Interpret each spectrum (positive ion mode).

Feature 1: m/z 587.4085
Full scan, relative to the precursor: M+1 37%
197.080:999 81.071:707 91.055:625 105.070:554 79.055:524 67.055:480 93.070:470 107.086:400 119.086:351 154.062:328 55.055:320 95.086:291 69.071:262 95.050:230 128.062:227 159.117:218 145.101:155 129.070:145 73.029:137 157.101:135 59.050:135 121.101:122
Small ions: 159.117 C12H15+, 154.062 C6H8N3O2+, 145.101 C11H13+, 129.070 C10H9+, 121.101 C9H13+, 119.086 C9H11+, 107.086 C8H11+, 105.070 C8H9+, 95.086 C7H11+, 95.050 C6H7O+, 93.070 C7H9+, 91.055 C7H7+, 81.071 C6H9+, 79.055 C6H7+, 73.029 C3H5O2+. Commonly read as 91.055 (benzyl or tropylium), though other structures fit. Retention time: 12.0 min. Collision energy 60.

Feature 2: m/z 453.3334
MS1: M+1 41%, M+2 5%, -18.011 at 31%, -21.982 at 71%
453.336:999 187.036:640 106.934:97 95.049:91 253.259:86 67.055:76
The ion is C28H46NaO3+. Another ion of the same compound would help confirm this. Retention time: 11.9 min. Collision energy 60.

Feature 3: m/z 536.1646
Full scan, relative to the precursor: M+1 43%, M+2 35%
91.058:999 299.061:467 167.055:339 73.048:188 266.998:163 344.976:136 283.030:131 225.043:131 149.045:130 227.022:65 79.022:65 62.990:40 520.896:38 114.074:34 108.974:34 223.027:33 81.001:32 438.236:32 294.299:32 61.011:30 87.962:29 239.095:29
Reads as siloxane background ion. This scan alone may not settle the call. Estimated probability 0.93. Retention time: 12.9 min. Collision energy 60.

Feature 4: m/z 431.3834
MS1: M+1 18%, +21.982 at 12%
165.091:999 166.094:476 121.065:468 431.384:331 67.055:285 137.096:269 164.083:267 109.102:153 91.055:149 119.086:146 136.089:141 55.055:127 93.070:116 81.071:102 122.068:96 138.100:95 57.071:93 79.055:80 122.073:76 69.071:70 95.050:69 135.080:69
Small ions: 137.096 C9H13O+, 121.065 C8H9O+, 119.086 C9H11+, 109.102 C8H13+, 95.050 C6H7O+, 93.070 C7H9+, 91.055 C7H7+, 81.071 C6H9+, 79.055 C6H7+, 69.071 C5H9+. Retention time: 11.9 min. Collision energy 60.

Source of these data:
Organism or sample type: Rattus norvegicus
Mass spectrometer: Thermo Q Exactive Orbitrap
Treatment: Rhododendron molle extract
Dose: 0.315 g/kg body weight
Material: feces
Health: CCl4-induced liver fibrosis
Time: 2 weeks
Sample metadata: concentration: 0.315g/kg (body weight)
Dataset: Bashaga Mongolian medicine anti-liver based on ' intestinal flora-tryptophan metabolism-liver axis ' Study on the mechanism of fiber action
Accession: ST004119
